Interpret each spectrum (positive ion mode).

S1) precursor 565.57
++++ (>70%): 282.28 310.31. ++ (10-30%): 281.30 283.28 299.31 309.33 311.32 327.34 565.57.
[M+H]+ of C36H72N2O2; probably N-[2-(hexadecanoylamino)ethyl]octadecanamide, CCCCCCCCCCCCCCCCCC(=O)NCCNC(=O)CCCCCCCCCCCCCCC or a near isomer. Confidence 0.73. Retention 5.6 min.
Candidates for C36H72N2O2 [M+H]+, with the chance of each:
- N-[2-(hexadecanoylamino)ethyl]octadecanamide, CCCCCCCCCCCCCCCCCC(=O)NCCNC(=O)CCCCCCCCCCCCCCC (0.73)
- none of these (0.27)

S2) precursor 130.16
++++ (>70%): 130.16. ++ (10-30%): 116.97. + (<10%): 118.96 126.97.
Tentative composition C8H20N+. This scan alone may not settle the call. Retention 5.9 min.

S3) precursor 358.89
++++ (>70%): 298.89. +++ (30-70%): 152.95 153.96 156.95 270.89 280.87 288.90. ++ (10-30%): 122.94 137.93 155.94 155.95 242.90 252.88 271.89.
Likely inorganic or metal-containing ion. This scan alone may not settle the call. Confidence 0.77. Retention 6.0 min.

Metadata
Mass spectrometer: Maxis II HD Bruker q-TOF
Preparation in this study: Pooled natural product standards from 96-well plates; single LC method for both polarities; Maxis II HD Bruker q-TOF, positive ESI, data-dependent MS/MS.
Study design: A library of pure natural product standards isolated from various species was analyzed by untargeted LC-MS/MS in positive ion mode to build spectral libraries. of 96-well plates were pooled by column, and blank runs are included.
Run details: run type: standard
Project: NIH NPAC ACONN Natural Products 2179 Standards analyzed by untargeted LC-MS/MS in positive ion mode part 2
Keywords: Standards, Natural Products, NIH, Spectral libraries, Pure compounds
